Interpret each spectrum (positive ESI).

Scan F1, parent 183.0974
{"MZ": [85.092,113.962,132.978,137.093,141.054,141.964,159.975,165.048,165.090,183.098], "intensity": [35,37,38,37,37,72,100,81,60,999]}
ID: Likely inorganic or metal-containing ion. This scan alone may not settle the call. It comes off at 1.3 min.

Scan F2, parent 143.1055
{"MZ": [80.105,97.093,97.108,107.080,108.090,125.060,125.097,126.100,143.108], "intensity": [38,62,60,99,51,60,385,43,999], "ann": ["","","","","","","C8H13O+ (H2O lost)","","precursor"]}
ID: C8H15O2+; most likely C8H14O2 as [M+H]+. No structure assigned. This scan alone may not settle the call. It comes off at 1.4 min.
Ranked candidates for C8H14O2 [M+H]+: CCCC1CCCC(=O)O1 (0.23); 2,2,4,4-tetramethyloxolan-3-one, CC1(C)COC(C)(C)C1=O (0.05); 2-ethyl-4-oxohexanal, CCC(=O)CC(C=O)CC (0.04); none of these (0.68)

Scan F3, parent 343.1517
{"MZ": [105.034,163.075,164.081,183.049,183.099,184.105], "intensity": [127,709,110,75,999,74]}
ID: Ion formula probably C20H23O5+. Some main peaks are unassigned, so the spectrum may be mixed. It comes off at 1.4 min.

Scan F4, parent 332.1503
{"MZ": [105.035,143.107,149.059,150.053,173.110,222.749,229.059,231.907,235.122,289.053], "intensity": [94,87,999,180,87,31,94,40,87,96], "ann": ["C7H5O+ benzoyl","C8H15O2+","C9H9O2+ (piece *CCOC(=O)c1ccccc1)","","","","","","",""]}
ID: [M+NH4]+ of C18H18O5, probably Diethylene glycol dibenzoate, O=C(OCCOCCOC(=O)c1ccccc1)c1ccccc1. It comes off at 1.5 min.
Ranked candidates for C18H18O5 [M+NH4]+: Diethylene glycol dibenzoate, O=C(OCCOCCOC(=O)c1ccccc1)c1ccccc1 (0.81); none of these (0.19)

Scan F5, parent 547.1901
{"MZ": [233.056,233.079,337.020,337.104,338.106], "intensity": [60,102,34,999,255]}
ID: Candidate ion formulas, none certain: C26H31N2O11+, score 0.09. It comes off at 1.5 min.

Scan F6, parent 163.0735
{"MZ": [105.035,106.037,163.074], "intensity": [643,165,999], "ann": ["C7H5O+ (C3H6O lost)","","precursor"]}
ID: Composition C10H11O2+; not identified further. This scan alone may not settle the call. It comes off at 1.5 min.
Ranked candidates: Allyl benzoate, C=CCOC(=O)c1ccccc1 as [M+H]+ (0.30); Benzoylacetone, CC(=O)CC(=O)c1ccccc1 as [M+H]+ (0.09); 3-hydroxypropyl benzoate, O=C(OCCCO)c1ccccc1 as [M+H-H2O]+ (0.05); none of these (0.56)

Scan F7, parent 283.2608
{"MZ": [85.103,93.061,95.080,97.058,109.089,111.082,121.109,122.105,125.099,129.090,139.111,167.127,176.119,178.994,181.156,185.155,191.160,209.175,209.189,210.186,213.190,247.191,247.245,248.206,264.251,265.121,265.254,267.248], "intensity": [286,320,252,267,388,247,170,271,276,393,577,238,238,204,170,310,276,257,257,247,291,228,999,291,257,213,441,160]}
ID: Composition C18H35O2+; not identified further. This scan alone may not settle the call. Some main peaks are unassigned, so the spectrum may be mixed. It comes off at 1.6 min.

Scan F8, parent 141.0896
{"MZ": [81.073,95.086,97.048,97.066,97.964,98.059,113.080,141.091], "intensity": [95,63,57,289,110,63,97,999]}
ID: Ion formula probably C8H13O2+. It comes off at 1.6 min.

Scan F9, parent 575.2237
{"MZ": [105.035,163.070,228.963,231.070,233.084,261.112,262.111,319.185,336.944,337.105,338.100,351.226,357.116,365.133,366.046,366.093,366.143,367.156,383.094,403.078,405.248,411.073,413.247,531.138,531.276,539.362,559.172,572.159], "intensity": [51,74,79,51,110,506,171,37,78,755,179,43,59,999,59,116,265,35,45,41,60,66,36,43,59,57,37,52], "ann": ["C7H5O+","","","C6H15O9+","","","","","","","","","","C20H22NaO5+","","","","","","C21H16NaO7+","","","","","","","",""]}
ID: C31H36NaO9+; most likely C31H36O9 as [M+Na]+. No structure assigned. It comes off at 1.6 min.

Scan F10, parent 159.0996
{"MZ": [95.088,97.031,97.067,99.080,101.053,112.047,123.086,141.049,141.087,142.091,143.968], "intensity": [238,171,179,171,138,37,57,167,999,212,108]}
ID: Ion formula probably C8H15O3+. This scan alone may not settle the call. It comes off at 1.6 min.

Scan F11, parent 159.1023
{"MZ": [97.069,114.037,114.092,125.013,141.092,142.090], "intensity": [116,155,106,163,999,178], "ann": ["","","","","C8H13O2+ (H2O lost)",""]}
ID: C8H15O3+; most likely C8H14O3 as [M+H]+. No structure assigned. This scan alone may not settle the call. It comes off at 1.7 min.

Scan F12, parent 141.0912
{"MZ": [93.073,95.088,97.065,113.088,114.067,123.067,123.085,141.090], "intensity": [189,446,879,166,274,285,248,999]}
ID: C8H13O2+; most likely C8H12O2 as [M+H]+. No structure assigned. It comes off at 1.7 min.

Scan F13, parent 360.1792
{"MZ": [105.020,105.039,106.038,109.102,163.074,163.158,164.051,164.078,165.071,181.081,184.103,199.052,209.157,231.000,233.049,233.072,273.112,339.216,352.064,358.136], "intensity": [129,249,79,125,999,35,135,73,131,102,102,110,100,81,79,81,83,170,87,104], "ann": ["C3H5O4+","","","C8H13+","C10H11O2+","","","","C13H9+","","","","","","","","C16H17O4+ (C4H9NO lost)","","",""]}
ID: Likely Di(propylene glycol) dibenzoate, CC(COCC(C)OC(=O)c1ccccc1)OC(=O)c1ccccc1 or a close isomer (C20H22O5, [M+NH4]+). Class: Benzene and substituted derivatives. This scan alone may not settle the call. It comes off at 1.7 min.
Ranked candidates for C20H22O5 [M+NH4]+: Di(propylene glycol) dibenzoate, CC(COCC(C)OC(=O)c1ccccc1)OC(=O)c1ccccc1 (0.46); 2-(2-benzoyloxypropoxy)propyl benzoate, CC(COC(=O)c1ccccc1)OCC(C)OC(=O)c1ccccc1 (0.19); 2-(1-benzoyloxypropan-2-yloxy)propyl benzoate, CC(COC(=O)c1ccccc1)OC(C)COC(=O)c1ccccc1 (0.09); 3-(3-benzoyloxypropoxy)propyl benzoate, O=C(OCCCOCCCOC(=O)c1ccccc1)c1ccccc1 (0.08); none of these (0.18)

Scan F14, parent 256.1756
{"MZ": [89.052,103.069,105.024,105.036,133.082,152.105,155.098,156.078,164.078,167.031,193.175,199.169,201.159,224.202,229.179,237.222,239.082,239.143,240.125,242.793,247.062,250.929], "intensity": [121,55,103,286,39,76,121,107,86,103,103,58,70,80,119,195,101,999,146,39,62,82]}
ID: Ion formula probably C10H26NO6+. This ion alone may not settle the call. Some main peaks are unassigned, so the spectrum may be mixed. It comes off at 1.8 min.

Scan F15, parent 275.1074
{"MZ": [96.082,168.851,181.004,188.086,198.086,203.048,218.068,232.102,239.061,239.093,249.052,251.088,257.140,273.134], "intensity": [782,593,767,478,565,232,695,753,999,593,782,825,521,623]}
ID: Losses from the precursor: HNCO to 232.102. Small ions: 96.082 C6H10N+. It comes off at 1.8 min.

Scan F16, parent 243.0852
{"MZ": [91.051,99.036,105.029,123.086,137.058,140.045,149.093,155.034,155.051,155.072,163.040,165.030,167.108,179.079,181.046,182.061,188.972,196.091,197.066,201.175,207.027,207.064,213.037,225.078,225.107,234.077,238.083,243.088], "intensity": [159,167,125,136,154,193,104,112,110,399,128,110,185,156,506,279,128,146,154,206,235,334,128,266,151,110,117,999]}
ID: Ion formula probably C11H15O6+. This scan alone may not settle the call. Some main peaks are unassigned, so the spectrum may be mixed. It comes off at 1.8 min.

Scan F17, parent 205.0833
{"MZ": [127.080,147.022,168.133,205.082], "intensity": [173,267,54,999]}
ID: Composition C10H14NaO3+; not identified further. This ion alone may not settle the call. It comes off at 1.8 min.

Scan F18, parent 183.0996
{"MZ": [88.111,92.061,99.022,99.044,106.040,125.061,131.955,131.976,133.031,139.111,146.905,159.969,165.091,166.084,166.940,167.091,167.106,176.980,183.100], "intensity": [47,26,57,41,59,144,53,63,96,43,48,145,364,53,45,65,52,38,999], "ann": ["","","","C5H7O2+ (C5H8O lost)","","C7H9O2+ (C3H6O lost)","","","","C9H15O+ (CO2 lost)","","","C10H13O2+ (H2O lost)","","","","","","precursor"]}
ID: Composition C10H15O3+; not identified further. This scan alone may not settle the call. It comes off at 1.9 min.

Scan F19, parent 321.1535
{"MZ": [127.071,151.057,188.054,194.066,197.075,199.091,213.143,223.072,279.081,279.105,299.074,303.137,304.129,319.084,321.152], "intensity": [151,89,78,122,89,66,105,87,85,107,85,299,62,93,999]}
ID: Losses from the precursor: NH3 to 304.129, C3H6 to 279.105. It comes off at 1.9 min.

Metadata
Species: Homo sapiens
MS platform: maXis
Method: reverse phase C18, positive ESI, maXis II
Treatment: decomposition of donor body outdoors
Extract: 80% methanol
Material: skin swab
Clinical group: deceased
Project: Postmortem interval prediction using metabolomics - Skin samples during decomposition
